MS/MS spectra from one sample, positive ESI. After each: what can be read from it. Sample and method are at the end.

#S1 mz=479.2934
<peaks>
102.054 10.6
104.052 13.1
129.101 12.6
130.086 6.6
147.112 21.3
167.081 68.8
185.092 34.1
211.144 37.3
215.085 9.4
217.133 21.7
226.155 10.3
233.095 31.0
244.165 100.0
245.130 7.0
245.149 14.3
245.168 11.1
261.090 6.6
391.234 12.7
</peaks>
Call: Small ions: 102.054 C4H8NO2+. Tentative formulas, best first: C22H43N2O9+ (score 0.15, explains 89%). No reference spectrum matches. Elutes at 4.4 min.

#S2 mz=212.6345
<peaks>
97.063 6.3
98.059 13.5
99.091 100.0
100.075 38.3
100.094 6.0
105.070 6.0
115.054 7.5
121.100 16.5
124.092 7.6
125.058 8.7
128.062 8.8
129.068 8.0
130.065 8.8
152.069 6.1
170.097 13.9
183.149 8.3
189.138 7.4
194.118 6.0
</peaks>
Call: No formula scored well. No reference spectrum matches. Elutes at 4.9 min.

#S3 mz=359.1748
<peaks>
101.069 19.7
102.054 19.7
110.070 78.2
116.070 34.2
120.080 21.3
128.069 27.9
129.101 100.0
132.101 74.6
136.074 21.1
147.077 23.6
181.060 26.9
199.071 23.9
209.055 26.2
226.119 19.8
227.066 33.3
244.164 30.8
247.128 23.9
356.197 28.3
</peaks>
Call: Small ions: 116.070 C5H10NO2+, 102.054 C4H8NO2+, 101.069 C4H9N2O+. No formula scored well. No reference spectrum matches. Elutes at 3.7 min.

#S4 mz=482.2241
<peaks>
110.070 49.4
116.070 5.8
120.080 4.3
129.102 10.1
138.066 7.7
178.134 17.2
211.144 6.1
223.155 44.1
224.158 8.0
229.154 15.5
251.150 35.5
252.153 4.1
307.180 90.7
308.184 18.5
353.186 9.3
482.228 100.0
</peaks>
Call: Mass differences fit C5H7NO3 to 353.186. Small ions: 116.070 C5H10NO2+. No formula scored well. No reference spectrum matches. Elutes at 4.3 min.

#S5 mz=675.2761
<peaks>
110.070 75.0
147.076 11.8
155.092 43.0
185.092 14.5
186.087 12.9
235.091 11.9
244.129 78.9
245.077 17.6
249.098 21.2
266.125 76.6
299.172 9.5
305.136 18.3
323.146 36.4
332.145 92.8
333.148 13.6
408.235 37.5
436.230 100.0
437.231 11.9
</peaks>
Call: C27H43N6O14+; most likely C27H42N6O14 as [M+H]+. No structure assigned. Class: Polypeptides. A better scan would help confirm this. Elutes at 2.3 min.

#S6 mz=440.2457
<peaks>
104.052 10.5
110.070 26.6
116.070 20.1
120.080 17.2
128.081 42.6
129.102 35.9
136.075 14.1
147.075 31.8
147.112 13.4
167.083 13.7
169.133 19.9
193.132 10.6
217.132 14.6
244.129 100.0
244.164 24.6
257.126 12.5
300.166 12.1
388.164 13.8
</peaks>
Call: C20H34N5O6+; most likely C20H33N5O6 as [M+H]+. No structure assigned. Class: Polypeptides. Elutes at 4.6 min.
Structure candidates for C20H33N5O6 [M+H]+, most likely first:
- CC(C)C(NC(=O)C1CCCN1)C(=O)N1CCCC1C(=O)NC(CCC(N)=O)C(=O)O (in silico) (21%)
- not listed (79%)

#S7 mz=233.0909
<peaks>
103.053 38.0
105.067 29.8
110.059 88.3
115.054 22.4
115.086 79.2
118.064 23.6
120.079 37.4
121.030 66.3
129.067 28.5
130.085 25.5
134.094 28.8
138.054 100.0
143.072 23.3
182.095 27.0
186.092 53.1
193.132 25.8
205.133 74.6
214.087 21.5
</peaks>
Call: Small ions: 115.086 C5H11N2O+. Tentative formulas, best first: C12H13N2O3+ (score 0.55, explains 71%). If right, neutral C12H12N2O3, [M+H]+. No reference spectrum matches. Elutes at 4.5 min.

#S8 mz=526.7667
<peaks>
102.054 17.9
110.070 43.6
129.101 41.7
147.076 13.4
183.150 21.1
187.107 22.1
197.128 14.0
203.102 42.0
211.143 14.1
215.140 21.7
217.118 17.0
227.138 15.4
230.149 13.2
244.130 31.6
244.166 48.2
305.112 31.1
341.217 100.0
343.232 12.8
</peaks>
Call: Small ions: 102.054 C4H8NO2+. No formula scored well. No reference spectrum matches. Elutes at 2.5 min.

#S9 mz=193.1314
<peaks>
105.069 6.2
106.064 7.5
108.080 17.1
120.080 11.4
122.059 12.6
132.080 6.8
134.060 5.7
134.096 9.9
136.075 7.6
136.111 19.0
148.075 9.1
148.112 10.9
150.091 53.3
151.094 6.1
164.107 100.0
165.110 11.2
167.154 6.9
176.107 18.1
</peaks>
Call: Mass differences fit CH3NO to 148.112. C11H17N2O+; most likely C11H16N2O as [M+H]+. No structure assigned. Elutes at 3.2 min.

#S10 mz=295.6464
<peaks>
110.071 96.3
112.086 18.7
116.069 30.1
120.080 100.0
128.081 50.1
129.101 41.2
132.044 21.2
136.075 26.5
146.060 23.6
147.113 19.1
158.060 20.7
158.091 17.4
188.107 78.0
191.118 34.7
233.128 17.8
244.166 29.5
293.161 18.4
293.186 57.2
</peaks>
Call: No formula scored well. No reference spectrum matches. Elutes at 2.5 min.

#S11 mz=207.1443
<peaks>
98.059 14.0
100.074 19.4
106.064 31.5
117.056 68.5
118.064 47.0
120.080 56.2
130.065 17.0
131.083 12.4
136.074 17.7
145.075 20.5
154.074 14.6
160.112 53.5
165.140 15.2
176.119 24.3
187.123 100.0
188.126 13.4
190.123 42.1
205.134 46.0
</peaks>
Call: No formula scored well. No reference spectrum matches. Elutes at 2.3 min.

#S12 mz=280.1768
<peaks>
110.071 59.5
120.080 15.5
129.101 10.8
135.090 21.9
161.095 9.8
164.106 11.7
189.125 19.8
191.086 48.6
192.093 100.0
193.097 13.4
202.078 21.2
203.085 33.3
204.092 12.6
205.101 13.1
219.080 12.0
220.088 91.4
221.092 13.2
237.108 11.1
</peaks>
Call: No formula scored well. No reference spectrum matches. Elutes at 2.7 min.

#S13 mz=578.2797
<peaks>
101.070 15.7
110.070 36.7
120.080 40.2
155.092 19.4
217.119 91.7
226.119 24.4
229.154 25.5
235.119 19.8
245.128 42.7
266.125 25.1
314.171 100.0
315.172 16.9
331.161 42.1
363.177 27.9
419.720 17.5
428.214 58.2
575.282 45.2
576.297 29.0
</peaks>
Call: C24H44N5O9S+; most likely C24H43N5O9S as [M+H]+. No structure assigned. Elutes at 3.7 min.
Structure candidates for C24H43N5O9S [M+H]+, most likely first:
- CC(C)CC(NC(=O)C1CCCN1C(=O)C(CCS(C)=O)NC(=O)C(NC(=O)C(N)C(C)O)C(C)O)C(=O)O (in silico) (7%)
- CCC(C)C(NC(=O)C1CCCN1C(=O)C(CCS(C)=O)NC(=O)C(NC(=O)C(N)C(C)O)C(C)O)C(=O)O (in silico) (3%)
- not listed (90%)

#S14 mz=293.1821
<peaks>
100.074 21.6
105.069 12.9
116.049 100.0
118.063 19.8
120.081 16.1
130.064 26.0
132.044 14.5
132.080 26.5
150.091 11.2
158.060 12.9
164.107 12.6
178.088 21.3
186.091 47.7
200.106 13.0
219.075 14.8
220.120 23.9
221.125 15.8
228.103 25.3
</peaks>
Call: Tentative formulas, best first: C16H25N2O3+ (score 0.16, explains 78%). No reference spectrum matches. Elutes at 5.5 min.

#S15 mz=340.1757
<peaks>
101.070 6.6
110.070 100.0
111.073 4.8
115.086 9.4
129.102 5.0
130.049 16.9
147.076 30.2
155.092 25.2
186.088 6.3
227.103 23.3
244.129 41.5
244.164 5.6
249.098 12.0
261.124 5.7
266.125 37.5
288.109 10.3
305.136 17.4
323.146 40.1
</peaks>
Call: Small ions: 115.086 C5H11N2O+, 101.070 C4H9N2O+. Tentative formulas, best first: C18H22N5O2+ (score 0.40, explains 91%). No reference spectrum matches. Elutes at 2.3 min.

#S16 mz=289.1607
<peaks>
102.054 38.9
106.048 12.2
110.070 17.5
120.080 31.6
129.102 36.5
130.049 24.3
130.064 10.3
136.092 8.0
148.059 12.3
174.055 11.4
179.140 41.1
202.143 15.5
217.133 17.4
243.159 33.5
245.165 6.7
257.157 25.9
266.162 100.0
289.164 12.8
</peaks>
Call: Small ions: 102.054 C4H8NO2+. No formula scored well. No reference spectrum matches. Elutes at 3.4 min.

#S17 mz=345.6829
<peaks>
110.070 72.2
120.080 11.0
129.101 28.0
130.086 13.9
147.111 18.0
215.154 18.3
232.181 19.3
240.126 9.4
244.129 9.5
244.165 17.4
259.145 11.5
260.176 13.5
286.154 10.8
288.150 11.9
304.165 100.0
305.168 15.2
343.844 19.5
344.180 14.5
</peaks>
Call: No formula scored well. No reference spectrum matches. Elutes at 2.3 min.

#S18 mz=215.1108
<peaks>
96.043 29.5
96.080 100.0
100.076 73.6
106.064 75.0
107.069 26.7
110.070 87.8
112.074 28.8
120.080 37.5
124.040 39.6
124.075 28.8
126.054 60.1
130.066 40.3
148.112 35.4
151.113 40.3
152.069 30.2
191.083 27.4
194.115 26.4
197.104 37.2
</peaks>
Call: Small ions: 151.113 C10H15O+. Tentative formulas, best first: C8H15N4O3+ (score 0.45, explains 73%). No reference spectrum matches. Elutes at 1.6 min.

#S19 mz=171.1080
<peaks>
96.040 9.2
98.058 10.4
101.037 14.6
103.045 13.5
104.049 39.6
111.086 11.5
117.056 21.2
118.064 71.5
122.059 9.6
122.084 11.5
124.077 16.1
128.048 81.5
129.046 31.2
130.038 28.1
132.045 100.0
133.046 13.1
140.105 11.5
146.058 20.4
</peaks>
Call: Mass differences fit C2H4O2 to 111.086, C5H8 to 103.045. No formula scored well. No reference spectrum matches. Elutes at 5.6 min.

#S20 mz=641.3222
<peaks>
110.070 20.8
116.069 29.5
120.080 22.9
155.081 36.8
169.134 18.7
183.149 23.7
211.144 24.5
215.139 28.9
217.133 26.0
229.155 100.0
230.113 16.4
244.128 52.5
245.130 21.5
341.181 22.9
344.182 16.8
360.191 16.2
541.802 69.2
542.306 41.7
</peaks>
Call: Small ions: 169.134 C9H17N2O+, 116.069 C5H10NO2+. No formula scored well. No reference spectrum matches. Elutes at 5.6 min.

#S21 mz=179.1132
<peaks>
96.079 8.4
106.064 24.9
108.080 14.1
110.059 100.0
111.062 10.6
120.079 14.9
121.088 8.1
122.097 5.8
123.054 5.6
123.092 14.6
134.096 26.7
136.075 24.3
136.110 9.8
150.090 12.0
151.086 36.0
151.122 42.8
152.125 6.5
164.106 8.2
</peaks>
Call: No formula scored well. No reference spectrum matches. Elutes at 2.8 min.

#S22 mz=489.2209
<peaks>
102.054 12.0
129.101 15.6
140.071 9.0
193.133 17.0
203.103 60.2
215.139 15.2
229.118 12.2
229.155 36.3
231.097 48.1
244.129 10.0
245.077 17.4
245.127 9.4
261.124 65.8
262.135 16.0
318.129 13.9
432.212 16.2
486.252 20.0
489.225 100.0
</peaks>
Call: Small ions: 102.054 C4H8NO2+. No formula scored well. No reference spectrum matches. Elutes at 1.9 min.

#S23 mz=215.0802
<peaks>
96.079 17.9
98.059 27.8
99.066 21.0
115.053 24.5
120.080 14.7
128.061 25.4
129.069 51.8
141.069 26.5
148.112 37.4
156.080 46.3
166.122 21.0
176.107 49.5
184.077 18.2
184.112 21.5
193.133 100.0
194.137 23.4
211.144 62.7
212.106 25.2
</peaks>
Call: No formula scored well. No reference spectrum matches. Elutes at 4.5 min.

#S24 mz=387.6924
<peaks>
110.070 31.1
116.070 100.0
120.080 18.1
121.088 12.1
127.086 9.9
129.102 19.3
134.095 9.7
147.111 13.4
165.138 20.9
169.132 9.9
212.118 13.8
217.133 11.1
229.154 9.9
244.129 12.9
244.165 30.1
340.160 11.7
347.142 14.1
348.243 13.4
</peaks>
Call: Small ions: 116.070 C5H10NO2+. No formula scored well. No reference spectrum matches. Elutes at 5.0 min.

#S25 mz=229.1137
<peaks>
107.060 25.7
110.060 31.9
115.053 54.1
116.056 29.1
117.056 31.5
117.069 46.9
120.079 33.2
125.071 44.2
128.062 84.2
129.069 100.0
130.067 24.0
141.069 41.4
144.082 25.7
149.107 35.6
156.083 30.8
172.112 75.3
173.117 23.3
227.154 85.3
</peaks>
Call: No formula scored well. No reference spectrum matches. Elutes at 5.0 min.

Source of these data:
Sample origin: Photorhabdus or Xenorhabdus
Instrument: impact
Preparation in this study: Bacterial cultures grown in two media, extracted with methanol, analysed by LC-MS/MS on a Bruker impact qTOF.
Material: bacterial culture extract
Method: Bruker impact qTOF LC-MS/MS
Extract: methanol
Data set: PhotoXeno Thai screen
Tags: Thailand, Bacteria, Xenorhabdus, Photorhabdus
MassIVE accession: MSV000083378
